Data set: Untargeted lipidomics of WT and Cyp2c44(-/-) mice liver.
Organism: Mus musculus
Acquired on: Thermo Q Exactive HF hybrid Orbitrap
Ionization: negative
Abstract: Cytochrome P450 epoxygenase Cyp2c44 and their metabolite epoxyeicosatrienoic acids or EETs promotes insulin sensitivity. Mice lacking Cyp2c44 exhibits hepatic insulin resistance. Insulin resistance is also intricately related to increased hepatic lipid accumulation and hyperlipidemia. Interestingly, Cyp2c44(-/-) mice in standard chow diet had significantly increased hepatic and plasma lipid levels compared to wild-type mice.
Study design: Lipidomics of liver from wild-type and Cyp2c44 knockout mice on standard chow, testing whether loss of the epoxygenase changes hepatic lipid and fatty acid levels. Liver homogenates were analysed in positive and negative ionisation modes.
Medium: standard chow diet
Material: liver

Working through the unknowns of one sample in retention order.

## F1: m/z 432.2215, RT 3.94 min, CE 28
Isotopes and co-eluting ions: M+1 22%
{432.222, 999} [C22H35NNaO4S- precursor];{124.008, 983} [C2H6NO3S-];{79.957, 184};
{300.959, 58};{87.009, 56} [C3H3O3-]
ID: Tentative composition C22H35NNaO4S-. Another ion of the same compound would help confirm this.

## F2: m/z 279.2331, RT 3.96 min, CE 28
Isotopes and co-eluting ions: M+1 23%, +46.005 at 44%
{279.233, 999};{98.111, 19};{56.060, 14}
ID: Tentative composition C18H31O2-. A better scan would help confirm this.

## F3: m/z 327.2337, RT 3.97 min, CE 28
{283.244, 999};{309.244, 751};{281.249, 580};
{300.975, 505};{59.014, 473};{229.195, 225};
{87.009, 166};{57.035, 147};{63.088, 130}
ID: Ion formula C22H31O2-; adduct and structure open. May be an in-source fragment. The spectrum may be mixed.

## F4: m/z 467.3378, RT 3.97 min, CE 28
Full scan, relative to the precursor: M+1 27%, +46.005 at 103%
{467.339, 999} [C27H47O6- precursor];{423.349, 162} [C26H47O4- (loss of CO2)];{405.337, 104} [C26H45O3- (loss of CH2O3)];
{409.296, 91} [C24H41O5- (loss of C3H6O)];{59.014, 86} [C2H3O2-];{297.245, 68};
{57.035, 68} [C3H5O-];{87.009, 65} [C3H3O3-];{289.193, 57};
{214.767, 53}
ID: Tentative composition C27H47O6-. A better scan would help confirm this.

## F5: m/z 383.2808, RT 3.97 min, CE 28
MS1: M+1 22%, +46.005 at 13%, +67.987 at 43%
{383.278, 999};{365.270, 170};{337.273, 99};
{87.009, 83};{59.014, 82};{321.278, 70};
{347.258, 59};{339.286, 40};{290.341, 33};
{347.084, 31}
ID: Neutral losses: H2O to 365.270. By mass alone: 87.009 C3H3O3-, 59.014 C2H3O2-.

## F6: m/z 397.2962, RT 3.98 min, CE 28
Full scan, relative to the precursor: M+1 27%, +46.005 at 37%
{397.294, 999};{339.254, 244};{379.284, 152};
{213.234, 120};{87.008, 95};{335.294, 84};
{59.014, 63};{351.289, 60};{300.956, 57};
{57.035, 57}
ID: By mass alone: 87.008 C3H3O3-, 59.014 C2H3O2-, 57.035 C3H5O-.

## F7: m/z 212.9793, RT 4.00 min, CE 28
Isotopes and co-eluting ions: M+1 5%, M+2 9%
{168.990, 999} [C3F7- (loss of CO2)];{169.124, 74};{169.087, 69};
{151.114, 43}
ID: [M-H]- of C4HF7O2; probably PFBA, O=C(O)C(F)(F)C(F)(F)C(F)(F)F or a near isomer. Likely class: Alkyl halides.
Candidates for C4HF7O2 [M-H]-, with the chance of each: 0.49 PFBA, O=C(O)C(F)(F)C(F)(F)C(F)(F)F; 0.51 none of these

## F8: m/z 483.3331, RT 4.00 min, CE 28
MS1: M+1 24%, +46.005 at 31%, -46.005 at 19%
{483.335, 999} [C27H47O7- precursor];{59.014, 682} [C2H3O2-];{300.974, 458};
{255.196, 340};{112.986, 303};{423.313, 274} [C25H43O5- (loss of C2H4O2)];
{87.009, 260} [C3H3O3-];{83.050, 228} [C5H7O-];{57.035, 224} [C3H5O-];
{297.245, 203}
ID: Tentative composition C27H47O7-. A better scan would help confirm this.
